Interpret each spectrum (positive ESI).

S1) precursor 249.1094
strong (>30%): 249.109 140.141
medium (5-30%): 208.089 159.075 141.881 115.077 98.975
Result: Ion formula C12H18NaO4+; adduct and structure open. This ion alone may not settle the call. RT = 230 s

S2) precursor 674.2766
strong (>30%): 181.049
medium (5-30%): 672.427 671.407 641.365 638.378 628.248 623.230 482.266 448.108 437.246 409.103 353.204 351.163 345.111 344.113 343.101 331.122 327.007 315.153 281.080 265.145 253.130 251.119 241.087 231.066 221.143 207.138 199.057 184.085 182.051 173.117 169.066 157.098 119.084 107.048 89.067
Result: Tentative composition C34H44NO13+. A better scan would help confirm this. RT = 230 s.
Peaks: 448.108 = C17H22NO13+ | 437.246 = C31H33O2+ | 351.163 = C15H27O9+ | 345.111 = C22H17O4+ | 344.113 = C18H18NO6+ | 343.101 = C15H19O9+ | 331.122 = C11H23O11+ | 281.080 = C17H13O4+ | 241.087 = C15H13O3+ | 231.066 = C13H11O4+ | 207.138 = C13H19O2+ | 181.049 = C9H9O4+ | 173.117 = C9H17O3+ | 169.066 = C12H9O+ | 107.048 = C7H7O+

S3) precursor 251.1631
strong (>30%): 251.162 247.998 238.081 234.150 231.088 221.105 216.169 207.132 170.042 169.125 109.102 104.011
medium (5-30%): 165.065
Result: Tentative composition C15H23O3+. A better scan would help confirm this. Some main peaks are unassigned, so the spectrum may be mixed. RT = 244 s

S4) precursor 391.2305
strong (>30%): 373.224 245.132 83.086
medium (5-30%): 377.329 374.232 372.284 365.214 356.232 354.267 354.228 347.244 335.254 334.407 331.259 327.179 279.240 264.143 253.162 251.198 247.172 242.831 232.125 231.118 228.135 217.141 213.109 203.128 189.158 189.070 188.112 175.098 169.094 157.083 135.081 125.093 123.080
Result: Tentative composition C20H33F2O5+. A better scan would help confirm this. RT = 241 s

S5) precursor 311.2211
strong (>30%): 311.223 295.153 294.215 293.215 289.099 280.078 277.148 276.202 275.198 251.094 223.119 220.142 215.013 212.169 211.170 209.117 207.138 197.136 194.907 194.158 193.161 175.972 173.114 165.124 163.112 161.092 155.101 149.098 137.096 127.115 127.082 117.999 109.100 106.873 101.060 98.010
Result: Tentative composition C18H31O4+. Some main peaks are unassigned, so the spectrum may be mixed. RT = 235 s

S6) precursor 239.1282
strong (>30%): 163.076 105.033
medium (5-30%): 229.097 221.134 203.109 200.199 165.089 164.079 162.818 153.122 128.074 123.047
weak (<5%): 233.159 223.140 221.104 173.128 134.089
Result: Likely formula C13H18O4 ([M+H]+, ion C13H19O4+). A better scan would help confirm this. RT = 249 s.
Possible structures for C13H18O4 [M+H]+ (probability): 1-(2-hydroxypropoxy)propan-2-yl benzoate, CC(O)COCC(C)OC(=O)c1ccccc1, p=0.17 | 1-(1-hydroxypropan-2-yloxy)propan-2-yl benzoate, CC(CO)OCC(C)OC(=O)c1ccccc1, p=0.08 | 2-(2-hydroxypropoxy)propyl benzoate, CC(O)COC(C)COC(=O)c1ccccc1, p=0.08 | 3-(3-hydroxypropoxy)propyl benzoate, O=C(OCCCOCCCO)c1ccccc1, p=0.05 | 2-(1-hydroxypropan-2-yloxy)propyl benzoate, CC(CO)OC(C)COC(=O)c1ccccc1, p=0.04 | something else, p=0.58
Peaks: 163.076 = C10H11O2+ (C3H8O2 lost) | 105.033 = C7H5O+

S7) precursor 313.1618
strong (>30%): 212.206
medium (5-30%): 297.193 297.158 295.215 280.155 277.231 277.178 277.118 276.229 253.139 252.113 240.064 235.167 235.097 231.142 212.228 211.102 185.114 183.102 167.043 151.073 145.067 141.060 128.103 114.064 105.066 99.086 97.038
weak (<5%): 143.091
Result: Tentative composition C14H26NaO6+. This ion alone may not settle the call. Some main peaks are unassigned, so the spectrum may be mixed. RT = 250 s

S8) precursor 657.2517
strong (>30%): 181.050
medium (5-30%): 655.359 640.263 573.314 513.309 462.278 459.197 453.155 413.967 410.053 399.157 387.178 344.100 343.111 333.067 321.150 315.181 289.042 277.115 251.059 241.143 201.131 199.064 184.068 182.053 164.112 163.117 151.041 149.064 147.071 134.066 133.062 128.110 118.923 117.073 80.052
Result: Tentative composition C34H41O13+. This ion alone may not settle the call. Some main peaks are unassigned, so the spectrum may be mixed. RT = 230 s

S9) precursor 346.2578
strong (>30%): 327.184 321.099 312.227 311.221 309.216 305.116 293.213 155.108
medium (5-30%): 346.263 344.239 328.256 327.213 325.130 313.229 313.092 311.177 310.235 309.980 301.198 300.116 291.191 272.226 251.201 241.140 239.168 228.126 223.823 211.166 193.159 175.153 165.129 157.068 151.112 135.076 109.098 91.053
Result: Tentative composition C18H36NO5+. A better scan would help confirm this. Some main peaks are unassigned, so the spectrum may be mixed. RT = 238 s

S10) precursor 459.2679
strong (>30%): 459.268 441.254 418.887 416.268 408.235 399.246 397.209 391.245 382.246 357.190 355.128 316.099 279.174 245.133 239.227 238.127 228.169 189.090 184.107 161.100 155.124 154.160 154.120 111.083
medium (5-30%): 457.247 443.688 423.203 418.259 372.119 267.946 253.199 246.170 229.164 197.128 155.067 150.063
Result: Losses from the precursor: H2O to 441.254, C2H4O2 to 399.246. By mass alone: 154.160 C10H20N+. RT = 237 s

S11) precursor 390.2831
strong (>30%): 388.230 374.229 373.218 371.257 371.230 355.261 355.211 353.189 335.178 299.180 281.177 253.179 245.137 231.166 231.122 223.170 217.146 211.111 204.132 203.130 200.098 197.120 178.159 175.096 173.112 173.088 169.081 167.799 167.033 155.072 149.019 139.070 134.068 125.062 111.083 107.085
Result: Tentative composition C20H40NO6+. This spectrum alone may not be enough to confirm it. Some main peaks are unassigned, so the spectrum may be mixed. RT = 240 s

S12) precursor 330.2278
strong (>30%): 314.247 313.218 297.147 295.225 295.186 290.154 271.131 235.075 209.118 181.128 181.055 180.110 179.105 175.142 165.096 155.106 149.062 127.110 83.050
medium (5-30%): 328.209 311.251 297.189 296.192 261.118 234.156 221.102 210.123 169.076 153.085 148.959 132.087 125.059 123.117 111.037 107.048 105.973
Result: Tentative composition C17H32NO5+. A better scan would help confirm this. Some main peaks are unassigned, so the spectrum may be mixed. RT = 238 s

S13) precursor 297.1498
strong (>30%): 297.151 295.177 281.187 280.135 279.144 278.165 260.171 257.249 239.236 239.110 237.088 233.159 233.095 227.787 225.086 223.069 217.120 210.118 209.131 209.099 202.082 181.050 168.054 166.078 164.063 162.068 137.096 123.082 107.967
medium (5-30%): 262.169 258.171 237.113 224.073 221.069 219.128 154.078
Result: Tentative composition C19H21O3+. Some main peaks are unassigned, so the spectrum may be mixed. RT = 238 s

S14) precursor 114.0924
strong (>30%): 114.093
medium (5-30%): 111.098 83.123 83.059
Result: Tentative composition C6H12NO+. A better scan would help confirm this. RT = 250 s

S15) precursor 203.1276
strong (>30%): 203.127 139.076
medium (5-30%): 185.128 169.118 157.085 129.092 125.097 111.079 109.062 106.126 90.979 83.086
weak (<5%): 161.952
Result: Tentative composition C10H19O4+. RT = 241 s.
Possible structures for C10H18O4 [M+H]+ (probability): 8-ethoxy-8-oxooctanoic acid, CCOC(=O)CCCCCCC(=O)O, p=0.38 | something else, p=0.62
Peaks: 203.127 = C10H19O4+ (precursor) | 157.085 = C8H13O3+ (C2H6O lost) | 139.076 = C8H11O2+ (C2H8O2 lost) | 129.092 = C7H13O2+ (C3H6O2 lost) | 125.097 = C8H13O+ (C2H6O3 lost) | 111.079 = C7H11O+ (C3H8O3 lost) | 83.086 = C6H11+

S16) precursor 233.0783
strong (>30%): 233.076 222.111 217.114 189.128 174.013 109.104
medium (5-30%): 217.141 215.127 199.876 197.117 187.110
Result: Tentative composition C11H14NaO4+. A better scan would help confirm this. Some main peaks are unassigned, so the spectrum may be mixed. RT = 247 s

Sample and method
Source: Homo sapiens
Acquired on: maXis
Sample: material: skin swab, Face; method: C18 positive ESI, maXis Q-TOF; treatment: personal products resumed; clinical group: healthy; time: week 9
Title: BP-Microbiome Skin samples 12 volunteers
